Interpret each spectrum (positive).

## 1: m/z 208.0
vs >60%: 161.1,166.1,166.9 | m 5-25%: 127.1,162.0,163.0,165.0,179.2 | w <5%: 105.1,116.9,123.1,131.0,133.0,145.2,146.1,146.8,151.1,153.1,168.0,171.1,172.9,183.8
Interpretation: Reads as inorganic or metal-containing ion. This scan alone may not settle the call. Confidence 0.78. RT = 843 s

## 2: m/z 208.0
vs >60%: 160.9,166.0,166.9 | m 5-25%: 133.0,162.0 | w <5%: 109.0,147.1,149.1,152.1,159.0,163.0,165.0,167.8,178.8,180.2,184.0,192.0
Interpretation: Reads as inorganic or metal-containing ion. This scan alone may not settle the call. Confidence 0.73. RT = 845 s

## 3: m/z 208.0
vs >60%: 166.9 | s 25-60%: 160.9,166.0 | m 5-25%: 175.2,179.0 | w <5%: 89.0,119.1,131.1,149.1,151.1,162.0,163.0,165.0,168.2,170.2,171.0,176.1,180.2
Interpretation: Reads as inorganic or metal-containing ion. This scan alone may not settle the call. Confidence 0.76. RT = 845 s

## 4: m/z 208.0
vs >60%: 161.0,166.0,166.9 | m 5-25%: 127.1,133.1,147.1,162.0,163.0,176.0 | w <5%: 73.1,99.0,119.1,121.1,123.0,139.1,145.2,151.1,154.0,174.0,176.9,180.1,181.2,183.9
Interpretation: Reads as inorganic or metal-containing ion. This scan alone may not settle the call. Confidence 0.78. RT = 846 s

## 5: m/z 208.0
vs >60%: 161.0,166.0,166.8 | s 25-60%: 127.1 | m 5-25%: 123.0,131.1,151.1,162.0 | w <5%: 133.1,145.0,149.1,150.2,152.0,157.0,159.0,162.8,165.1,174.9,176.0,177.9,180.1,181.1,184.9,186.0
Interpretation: Reads as inorganic or metal-containing ion. Confidence 0.80. RT = 848 s

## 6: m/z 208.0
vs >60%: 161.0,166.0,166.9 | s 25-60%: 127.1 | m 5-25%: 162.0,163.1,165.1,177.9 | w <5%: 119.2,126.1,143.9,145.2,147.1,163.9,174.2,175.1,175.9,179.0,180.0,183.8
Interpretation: Reads as inorganic or metal-containing ion. This scan alone may not settle the call. Confidence 0.78. RT = 849 s

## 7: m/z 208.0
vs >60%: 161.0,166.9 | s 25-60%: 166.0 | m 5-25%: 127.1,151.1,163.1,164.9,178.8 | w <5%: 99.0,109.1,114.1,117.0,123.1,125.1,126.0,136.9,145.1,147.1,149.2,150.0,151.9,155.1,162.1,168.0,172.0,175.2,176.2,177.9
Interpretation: Reads as inorganic or metal-containing ion. This scan alone may not settle the call. Confidence 0.78. RT = 850 s

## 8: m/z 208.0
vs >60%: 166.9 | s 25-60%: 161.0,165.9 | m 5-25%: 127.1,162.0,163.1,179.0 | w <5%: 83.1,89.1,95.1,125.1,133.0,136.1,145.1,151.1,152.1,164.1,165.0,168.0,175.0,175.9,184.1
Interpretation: Reads as inorganic or metal-containing ion. This scan alone may not settle the call. Confidence 0.78. RT = 851 s

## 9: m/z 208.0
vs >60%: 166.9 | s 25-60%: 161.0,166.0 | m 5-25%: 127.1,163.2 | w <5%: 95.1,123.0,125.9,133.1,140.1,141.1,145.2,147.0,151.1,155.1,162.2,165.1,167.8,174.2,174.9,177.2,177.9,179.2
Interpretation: Reads as inorganic or metal-containing ion. This scan alone may not settle the call. Confidence 0.75. RT = 852 s

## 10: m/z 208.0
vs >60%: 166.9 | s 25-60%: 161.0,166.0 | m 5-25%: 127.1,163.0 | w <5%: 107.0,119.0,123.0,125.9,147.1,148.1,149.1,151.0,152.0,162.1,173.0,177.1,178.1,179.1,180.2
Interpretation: Reads as inorganic or metal-containing ion. This scan alone may not settle the call. Confidence 0.78. RT = 853 s

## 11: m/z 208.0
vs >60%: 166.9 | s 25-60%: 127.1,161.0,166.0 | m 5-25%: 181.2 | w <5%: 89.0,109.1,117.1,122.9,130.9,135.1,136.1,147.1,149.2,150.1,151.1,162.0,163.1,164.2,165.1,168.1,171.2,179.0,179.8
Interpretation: Reads as inorganic or metal-containing ion. This scan alone may not settle the call. Confidence 0.78. RT = 854 s

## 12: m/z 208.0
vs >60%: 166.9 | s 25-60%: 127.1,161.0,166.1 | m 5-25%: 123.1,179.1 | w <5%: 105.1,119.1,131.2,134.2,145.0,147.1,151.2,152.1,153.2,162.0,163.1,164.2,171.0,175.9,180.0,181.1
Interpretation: Reads as inorganic or metal-containing ion. This scan alone may not settle the call. Confidence 0.76. RT = 856 s

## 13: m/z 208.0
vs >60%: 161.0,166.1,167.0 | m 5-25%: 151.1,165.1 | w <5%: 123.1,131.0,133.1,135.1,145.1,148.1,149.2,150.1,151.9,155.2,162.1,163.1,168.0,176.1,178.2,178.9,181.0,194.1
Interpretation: Reads as inorganic or metal-containing ion. This scan alone may not settle the call. Confidence 0.78. RT = 856 s

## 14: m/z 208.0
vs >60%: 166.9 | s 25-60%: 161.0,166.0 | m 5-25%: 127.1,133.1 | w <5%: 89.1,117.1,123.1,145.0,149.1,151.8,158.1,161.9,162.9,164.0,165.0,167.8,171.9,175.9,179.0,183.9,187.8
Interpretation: Reads as inorganic or metal-containing ion. This scan alone may not settle the call. Confidence 0.65. RT = 858 s

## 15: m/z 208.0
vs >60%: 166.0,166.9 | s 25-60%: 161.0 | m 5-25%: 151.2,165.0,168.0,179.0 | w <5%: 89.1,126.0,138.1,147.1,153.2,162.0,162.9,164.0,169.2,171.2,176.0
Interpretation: Reads as inorganic or metal-containing ion. This scan alone may not settle the call. Confidence 0.74. RT = 859 s

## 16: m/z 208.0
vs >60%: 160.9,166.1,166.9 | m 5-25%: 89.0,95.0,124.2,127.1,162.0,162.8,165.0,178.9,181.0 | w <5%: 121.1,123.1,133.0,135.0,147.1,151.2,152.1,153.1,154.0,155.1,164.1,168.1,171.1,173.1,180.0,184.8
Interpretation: Reads as inorganic or metal-containing ion. This scan alone may not settle the call. Confidence 0.78. RT = 860 s

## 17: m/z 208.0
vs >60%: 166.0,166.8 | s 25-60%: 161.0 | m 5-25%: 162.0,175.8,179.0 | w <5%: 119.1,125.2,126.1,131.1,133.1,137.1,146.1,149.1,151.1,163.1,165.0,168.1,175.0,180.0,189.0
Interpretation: Reads as inorganic or metal-containing ion. This scan alone may not settle the call. Confidence 0.78. RT = 861 s

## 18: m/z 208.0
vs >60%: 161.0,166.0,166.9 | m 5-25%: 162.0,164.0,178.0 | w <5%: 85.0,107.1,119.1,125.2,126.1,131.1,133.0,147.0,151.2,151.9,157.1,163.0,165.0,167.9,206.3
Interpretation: Reads as inorganic or metal-containing ion. This scan alone may not settle the call. Confidence 0.77. RT = 862 s

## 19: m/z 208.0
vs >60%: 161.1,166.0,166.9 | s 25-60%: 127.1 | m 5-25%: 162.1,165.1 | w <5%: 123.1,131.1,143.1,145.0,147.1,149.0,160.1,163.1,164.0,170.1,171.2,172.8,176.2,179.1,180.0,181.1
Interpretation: Reads as inorganic or metal-containing ion. This scan alone may not settle the call. Confidence 0.75. RT = 863 s

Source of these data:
Species: Thalassiosira pseudonana
Mass spectrometer: Thermo Scientific LTQ FT Ultra
Method: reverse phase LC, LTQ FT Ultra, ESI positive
Extract: 90:10 water:acetonitrile
Dataset: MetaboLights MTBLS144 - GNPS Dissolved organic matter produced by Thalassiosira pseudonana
